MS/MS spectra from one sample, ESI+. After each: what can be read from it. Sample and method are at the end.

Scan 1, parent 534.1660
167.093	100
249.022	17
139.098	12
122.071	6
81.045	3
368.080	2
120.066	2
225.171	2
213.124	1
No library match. Ranked ion formulas (unconfirmed): C23H28N5O8S+ (100% of fragment height). Small ions: 167.093 C7H11N4O+, 139.098 C6H11N4+, 122.071 C6H8N3+. Eluted at 234 s.

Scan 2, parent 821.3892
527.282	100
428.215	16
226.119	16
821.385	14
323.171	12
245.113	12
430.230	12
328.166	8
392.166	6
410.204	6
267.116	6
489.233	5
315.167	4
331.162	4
Best ion formula, uncertain: C37H57N8O11S+. A better scan would help confirm this. Eluted at 234 s.
Assigned peaks: 226.119 = C10H16N3O3+; 410.204 = C18H28N5O6+; 821.385 = C37H57N8O11S+ (precursor)

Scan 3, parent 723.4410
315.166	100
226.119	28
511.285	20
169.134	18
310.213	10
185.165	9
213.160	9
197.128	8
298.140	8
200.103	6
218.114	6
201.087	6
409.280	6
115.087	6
Best ion formula, uncertain: C34H59N8O9+. A better scan would help confirm this. Eluted at 239 s.
Assigned peaks: 115.087 = C5H11N2O+; 169.134 = C9H17N2O+; 185.165 = C10H21N2O+; 197.128 = C10H17N2O2+; 200.103 = C8H14N3O3+; 201.087 = C8H13N2O4+; 213.160 = C11H21N2O2+; 218.114 = C8H16N3O4+; 226.119 = C10H16N3O3+; 298.140 = C13H20N3O5+; 310.213 = C16H28N3O3+; 511.285 = C18H39N8O9+

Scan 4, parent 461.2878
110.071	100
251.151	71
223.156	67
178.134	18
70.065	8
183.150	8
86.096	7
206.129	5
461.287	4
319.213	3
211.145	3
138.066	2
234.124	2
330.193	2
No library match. Ranked ion formulas (unconfirmed): C23H37N6O4+ (100% of fragment height). Small ions: 110.071 C5H8N3+, 86.096 C5H12N+, 70.065 C4H8N+. Possible markers: 110.071 (histidine immonium). Eluted at 240 s.

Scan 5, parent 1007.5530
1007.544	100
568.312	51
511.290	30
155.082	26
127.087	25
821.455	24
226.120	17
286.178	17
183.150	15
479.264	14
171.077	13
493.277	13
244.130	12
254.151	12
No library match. No confident formula. Small ions: 171.077 C7H11N2O3+, 155.082 C7H11N2O2+, 127.087 C6H11N2O+. Eluted at 244 s.

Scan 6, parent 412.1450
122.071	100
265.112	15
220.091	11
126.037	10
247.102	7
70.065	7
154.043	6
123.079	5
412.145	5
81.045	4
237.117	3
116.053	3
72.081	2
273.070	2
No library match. Ranked ion formulas (unconfirmed): C20H22N5O3S+ (100% of fragment height). The first would be C20H21N5O3S as [M+H]+. Assuming C20H22N5O3S+: assigned ions: 265.112 C12H17N4OS+, 247.102 C12H15N4S+, 220.091 C11H14N3S+, 154.043 C6H8N3S+, 126.037 C6H8NS+, 122.071 C6H8N3+, 81.045 C4H5N2+, 70.065 C4H8N+. Eluted at 244 s.

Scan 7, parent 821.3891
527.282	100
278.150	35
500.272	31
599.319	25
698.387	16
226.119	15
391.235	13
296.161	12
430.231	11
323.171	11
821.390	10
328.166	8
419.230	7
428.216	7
C37H57N8O11S+; most likely C37H56N8O11S as [M+H]+. No structure assigned. A better scan would help confirm this. Eluted at 247 s.
Assigned peaks: 226.119 = C10H16N3O3+; 278.150 = C14H20N3O3+; 698.387 = C35H52N7O8+; 821.390 = C37H57N8O11S+ (precursor)
Candidates for C37H56N8O11S [M+H]+, with the chance of each: CC(C)C(NC(=O)C(CO)NC(=O)C(CCC(N)=O)NC(=O)C1CCCN1C(=O)C1CCCN1C(=O)C(Cc1ccccc1)NC(=O)C(N)CCS(C)=O)C(=O)O (in silico) (0.10); not listed (0.90)

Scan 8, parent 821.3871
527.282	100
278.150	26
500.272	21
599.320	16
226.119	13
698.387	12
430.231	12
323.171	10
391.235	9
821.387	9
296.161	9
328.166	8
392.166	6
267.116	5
Best ion formula, uncertain: C37H57N8O11S+. A better scan would help confirm this. Eluted at 250 s.
Assigned peaks: 226.119 = C10H16N3O3+; 278.150 = C14H20N3O3+; 698.387 = C35H52N7O8+; 821.387 = C37H57N8O11S+ (precursor)

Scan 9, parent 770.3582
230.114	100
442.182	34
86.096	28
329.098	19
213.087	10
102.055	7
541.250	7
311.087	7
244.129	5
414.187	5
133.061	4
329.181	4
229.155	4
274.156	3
C33H52N7O14+; most likely C33H51N7O14 as [M+H]+. No structure assigned. Eluted at 252 s.
Assigned peaks: 86.096 = C5H12N+; 102.055 = C4H8NO2+; 213.087 = C9H13N2O4+; 230.114 = C9H16N3O4+; 244.129 = C10H18N3O4+; 311.087 = C13H15N2O7+; 329.098 = C13H17N2O8+

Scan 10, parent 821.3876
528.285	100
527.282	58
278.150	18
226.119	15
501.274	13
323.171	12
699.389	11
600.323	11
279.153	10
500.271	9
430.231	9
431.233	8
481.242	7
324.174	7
Best ion formula, uncertain: C37H57N8O11S+. A better scan would help confirm this. Eluted at 255 s.
Assigned peaks: 226.119 = C10H16N3O3+; 278.150 = C14H20N3O3+

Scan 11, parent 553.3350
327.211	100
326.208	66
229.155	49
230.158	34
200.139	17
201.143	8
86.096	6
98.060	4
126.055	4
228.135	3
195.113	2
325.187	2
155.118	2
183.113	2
[M+H]+ of C26H44N6O7; a weak lead is CCC(C)C(NC(=O)C(N)CC(N)=O)C(=O)N1CCCC1C(=O)N1CCCC1C(=O)NC(CC(C)C)C(=O)O or something close to it. Eluted at 262 s.
Assigned peaks: 86.096 = C5H12N+; 98.060 = C5H8NO+; 200.139 = C9H18N3O2+; 229.155 = C11H21N2O3+; 326.208 = C16H28N3O4+
Candidates for C26H44N6O7 [M+H]+, with the chance of each: CCC(C)C(NC(=O)C(N)CC(N)=O)C(=O)N1CCCC1C(=O)N1CCCC1C(=O)NC(CC(C)C)C(=O)O (0.30); CCC(C)C(NC(=O)C1CCCN1C(=O)C1CCCN1C(=O)C(NC(=O)C(N)CC(N)=O)C(C)CC)C(=O)O (in silico) (0.10); not listed (0.60)

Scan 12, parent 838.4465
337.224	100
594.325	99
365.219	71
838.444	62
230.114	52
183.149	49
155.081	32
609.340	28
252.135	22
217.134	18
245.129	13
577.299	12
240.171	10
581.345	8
[M+H]+ of C41H59N9O10; a weak lead is CCC(C)C(NC(=O)C1CCCN1C(=O)CNC(=O)C1CCCN1C(=O)C(Cc1ccccc1)NC(=O)C1CCCN1)C(=O)N1CCCC1C(=O)NC(CC(N)=O)C(=O)O or something close to it. Eluted at 263 s.
Assigned peaks: 155.081 = C7H11N2O2+; 183.149 = C10H19N2O+; 217.134 = C13H17N2O+; 230.114 = C9H16N3O4+; 240.171 = C12H22N3O2+; 245.129 = C14H17N2O2+; 252.135 = C12H18N3O3+; 337.224 = C17H29N4O3+; 577.299 = C27H41N6O8+; 594.325 = C27H44N7O8+; 838.444 = C41H60N9O10+ (precursor)
Candidates for C41H59N9O10 [M+H]+, with the chance of each: CCC(C)C(NC(=O)C1CCCN1C(=O)CNC(=O)C1CCCN1C(=O)C(Cc1ccccc1)NC(=O)C1CCCN1)C(=O)N1CCCC1C(=O)NC(CC(N)=O)C(=O)O (0.50); CC(C)CC(NC(=O)C1CCCN1C(=O)CNC(=O)C1CCCN1C(=O)C(Cc1ccccc1)NC(=O)C1CCCN1)C(=O)N1CCCC1C(=O)NC(CC(N)=O)C(=O)O (in silico) (0.05); not listed (0.45)

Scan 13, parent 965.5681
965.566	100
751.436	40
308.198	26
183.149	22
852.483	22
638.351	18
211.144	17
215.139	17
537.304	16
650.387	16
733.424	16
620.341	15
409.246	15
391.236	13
C45H77N10O13+; most likely C45H76N10O13 as [M+H]+. No structure assigned. Eluted at 264 s.
Assigned peaks: 183.149 = C10H19N2O+; 211.144 = C11H19N2O2+; 215.139 = C10H19N2O3+; 308.198 = C16H26N3O3+; 852.483 = C39H66N9O12+; 965.566 = C45H77N10O13+ (precursor)
Candidates for C45H76N10O13 [M+H]+, with the chance of each: CCC(C)C(N)C(=O)N1CCCC1C(=O)N1CCCC1C(=O)NC(CC(C)C)C(=O)NC(C(=O)NC(CCC(N)=O)C(=O)NC(C(=O)N1CCCC1C(=O)NC(C(=O)O)C(C)C)C(C)O)C(C)O (0.51); not listed (0.49)

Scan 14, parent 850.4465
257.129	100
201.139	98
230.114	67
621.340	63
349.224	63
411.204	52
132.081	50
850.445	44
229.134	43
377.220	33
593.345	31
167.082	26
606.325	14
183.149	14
Best ion formula, uncertain: C42H60N9O10+. Eluted at 272 s.
Assigned peaks: 132.081 = C9H10N+; 167.082 = C8H11N2O2+; 183.149 = C10H19N2O+; 201.139 = C13H17N2+; 229.134 = C14H17N2O+; 230.114 = C9H16N3O4+; 257.129 = C15H17N2O2+; 349.224 = C18H29N4O3+; 606.325 = C28H44N7O8+; 850.445 = C42H60N9O10+ (precursor)

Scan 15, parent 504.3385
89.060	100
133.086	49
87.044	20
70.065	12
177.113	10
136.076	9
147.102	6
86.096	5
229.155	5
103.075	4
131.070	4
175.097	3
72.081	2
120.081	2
C22H50NO11+; most likely C22H46O11 as [M+NH4]+. No structure assigned. Eluted at 272 s.
Assigned peaks: 87.044 = C4H7O2+; 89.060 = C4H9O2+; 103.075 = C5H11O2+; 131.070 = C6H11O3+; 147.102 = C7H15O3+; 177.113 = C8H17O4+
Candidates for C22H46O11 [M+NH4]+, with the chance of each: CCOCCOCCOCCOCCOCCOCCOCCOCCOCCOCCO (0.59); OCCOCCOCCOCCOCCCCOCCOCCOCCOCCOCCO (0.03); not listed (0.38)

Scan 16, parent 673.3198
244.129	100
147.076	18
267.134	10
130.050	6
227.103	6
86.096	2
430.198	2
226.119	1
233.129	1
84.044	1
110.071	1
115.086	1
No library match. No confident formula. Small ions: 147.076 C5H11N2O3+, 130.050 C5H8NO3+. Eluted at 279 s.

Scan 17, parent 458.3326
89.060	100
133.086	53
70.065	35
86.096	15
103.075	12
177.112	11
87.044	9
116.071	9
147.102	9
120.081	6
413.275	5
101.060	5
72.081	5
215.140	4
Best ion formula, uncertain: C21H48NO9+. Eluted at 279 s.
Assigned peaks: 87.044 = C4H7O2+; 89.060 = C4H9O2+; 101.060 = C5H9O2+; 103.075 = C5H11O2+; 147.102 = C7H15O3+; 177.112 = C8H17O4+; 413.275 = C19H41O9+ (loss of C2H7N)

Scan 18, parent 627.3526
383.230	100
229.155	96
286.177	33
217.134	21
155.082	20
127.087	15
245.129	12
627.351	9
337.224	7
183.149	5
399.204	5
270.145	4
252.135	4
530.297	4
Likely Isoleucine, L-prolyl-phenylalanyl-prolylglycyl-prolyl-, CCC(C)C(NC(=O)C1CCCN1C(=O)CNC(=O)C1CCCN1C(=O)C(Cc1ccccc1)NC(=O)C1CCCN1)C(=O)O or a close isomer (C32H46N6O7, [M+H]+). Eluted at 282 s.
Assigned peaks: 127.087 = C6H11N2O+; 155.082 = C7H11N2O2+; 183.149 = C10H19N2O+; 217.134 = C13H17N2O+; 229.155 = C11H21N2O3+; 245.129 = C14H17N2O2+; 270.145 = C12H20N3O4+; 286.177 = C13H24N3O4+; 337.224 = C17H29N4O3+; 383.230 = C18H31N4O5+; 399.204 = C21H27N4O4+; 627.351 = C32H47N6O7+ (precursor)
Candidates for C32H46N6O7 [M+H]+, with the chance of each: Isoleucine, L-prolyl-phenylalanyl-prolylglycyl-prolyl-, CCC(C)C(NC(=O)C1CCCN1C(=O)CNC(=O)C1CCCN1C(=O)C(Cc1ccccc1)NC(=O)C1CCCN1)C(=O)O (0.72); CC(C)CC(NC(=O)C1CCCN1C(=O)CNC(=O)C1CCCN1C(=O)C(Cc1ccccc1)NC(=O)C1CCCN1)C(=O)O (in silico) (0.03); not listed (0.25)

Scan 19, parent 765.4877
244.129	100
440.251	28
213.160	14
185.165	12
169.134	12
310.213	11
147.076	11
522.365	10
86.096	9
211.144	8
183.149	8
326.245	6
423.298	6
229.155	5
C37H65N8O9+; most likely C37H64N8O9 as [M+H]+. No structure assigned. Eluted at 283 s.
Assigned peaks: 86.096 = C5H12N+; 147.076 = C5H11N2O3+; 169.134 = C9H17N2O+; 183.149 = C10H19N2O+; 185.165 = C10H21N2O+; 211.144 = C11H19N2O2+; 213.160 = C11H21N2O2+; 229.155 = C11H21N2O3+; 244.129 = C10H18N3O4+; 310.213 = C16H28N3O3+; 326.245 = C17H32N3O3+; 440.251 = C20H34N5O6+

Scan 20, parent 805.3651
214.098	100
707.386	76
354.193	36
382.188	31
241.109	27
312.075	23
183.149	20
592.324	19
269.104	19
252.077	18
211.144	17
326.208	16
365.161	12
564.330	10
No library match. No confident formula. Precursor loses H3PO4 to 707.386. Eluted at 285 s.

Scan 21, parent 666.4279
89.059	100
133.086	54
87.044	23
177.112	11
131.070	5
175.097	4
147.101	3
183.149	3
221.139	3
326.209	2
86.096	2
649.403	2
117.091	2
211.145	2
C29H64NO15+; most likely C29H60O15 as [M+NH4]+. No structure assigned. Eluted at 286 s.
Assigned peaks: 87.044 = C4H7O2+; 89.059 = C4H9O2+; 131.070 = C6H11O3+; 177.112 = C8H17O4+
Candidates for C29H60O15 [M+NH4]+, with the chance of each: COCCOCCOCCOCCOCCOCCOCCOCCOCCOCCOCCOCCOCCOCCO (0.16); OCCOCCOCCOCCOCCOCCOCCCOCCOCCOCCOCCOCCOCCOCCO (in silico) (0.06); not listed (0.78)

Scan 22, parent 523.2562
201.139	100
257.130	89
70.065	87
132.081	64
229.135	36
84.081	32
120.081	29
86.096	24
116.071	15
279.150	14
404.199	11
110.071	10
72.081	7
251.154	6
Best ion formula, uncertain: C28H35N4O6+. Eluted at 288 s.
Assigned peaks: 70.065 = C4H8N+; 72.081 = C4H10N+; 84.081 = C5H10N+; 86.096 = C5H12N+; 110.071 = C5H8N3+; 116.071 = C5H10NO2+; 120.081 = C8H10N+; 132.081 = C9H10N+; 201.139 = C13H17N2+; 229.135 = C14H17N2O+; 251.154 = C17H19N2+; 257.130 = C15H17N2O2+; 279.150 = C18H19N2O+

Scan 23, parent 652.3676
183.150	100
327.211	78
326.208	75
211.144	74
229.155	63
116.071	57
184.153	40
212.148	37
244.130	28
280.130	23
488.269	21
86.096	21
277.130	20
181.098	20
Best ion formula, uncertain: C30H50N7O9+. Eluted at 288 s.
Assigned peaks: 86.096 = C5H12N+; 116.071 = C5H10NO2+; 181.098 = C9H13N2O2+; 183.150 = C10H19N2O+; 211.144 = C11H19N2O2+; 229.155 = C11H21N2O3+; 277.130 = C13H17N4O3+; 327.211 = C25H27+

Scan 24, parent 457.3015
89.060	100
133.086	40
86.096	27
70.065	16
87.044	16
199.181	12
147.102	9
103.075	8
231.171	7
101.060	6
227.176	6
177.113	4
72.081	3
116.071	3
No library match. No confident formula. Small ions: 147.102 C7H15O3+, 103.075 C5H11O2+, 101.060 C5H9O2+, 89.060 C4H9O2+, 87.044 C4H7O2+, 86.096 C5H12N+, 70.065 C4H8N+. Possible markers: 89.060 (polyethylene glycol unit), 86.096 (leucine or isoleucine immonium), 70.065 (proline immonium). Eluted at 290 s.

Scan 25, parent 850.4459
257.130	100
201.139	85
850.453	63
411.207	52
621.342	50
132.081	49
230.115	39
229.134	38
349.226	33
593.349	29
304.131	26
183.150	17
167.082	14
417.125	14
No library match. No confident formula. Small ions: 167.082 C8H11N2O2+, 132.081 C9H10N+. Eluted at 290 s.

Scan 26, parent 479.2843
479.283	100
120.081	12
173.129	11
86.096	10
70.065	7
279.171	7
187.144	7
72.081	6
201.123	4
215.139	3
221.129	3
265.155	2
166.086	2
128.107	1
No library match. No confident formula. Small ions: 173.129 C8H17N2O2+, 128.107 C7H14NO+, 120.081 C8H10N+, 86.096 C5H12N+, 72.081 C4H10N+, 70.065 C4H8N+. Possible markers: 120.081 (phenylalanine immonium), 86.096 (leucine or isoleucine immonium), 70.065 (proline immonium). Eluted at 293 s.

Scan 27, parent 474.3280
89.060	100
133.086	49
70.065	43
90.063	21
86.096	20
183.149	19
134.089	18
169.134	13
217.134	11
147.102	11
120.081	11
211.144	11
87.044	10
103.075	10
Ion formula C21H48NO10+; adduct and structure open. Likely class: Organooxygen compounds. A better scan would help confirm this. Eluted at 294 s.
Assigned peaks: 87.044 = C4H7O2+; 89.060 = C4H9O2+; 103.075 = C5H11O2+; 147.102 = C7H15O3+

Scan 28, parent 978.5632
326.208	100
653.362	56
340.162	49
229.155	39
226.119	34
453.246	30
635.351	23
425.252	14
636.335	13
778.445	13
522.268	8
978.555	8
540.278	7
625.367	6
C45H76N11O13+; most likely C45H75N11O13 as [M+H]+. No structure assigned. Eluted at 296 s.
Assigned peaks: 226.119 = C10H16N3O3+; 229.155 = C11H21N2O3+; 978.555 = C45H76N11O13+ (precursor)

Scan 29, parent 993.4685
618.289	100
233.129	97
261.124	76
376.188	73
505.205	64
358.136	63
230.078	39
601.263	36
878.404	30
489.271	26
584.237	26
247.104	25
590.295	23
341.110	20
C47H65N10O14+; most likely C47H64N10O14 as [M+H]+. No structure assigned. Eluted at 298 s.
Assigned peaks: 233.129 = C13H17N2O2+; 261.124 = C14H17N2O3+

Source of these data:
Source: Escherichia coli
Acquired on: Orbitrap ID-X
Sample: extract: XAD resin; method: Orbitrap ID-X LC-MS/MS
Title: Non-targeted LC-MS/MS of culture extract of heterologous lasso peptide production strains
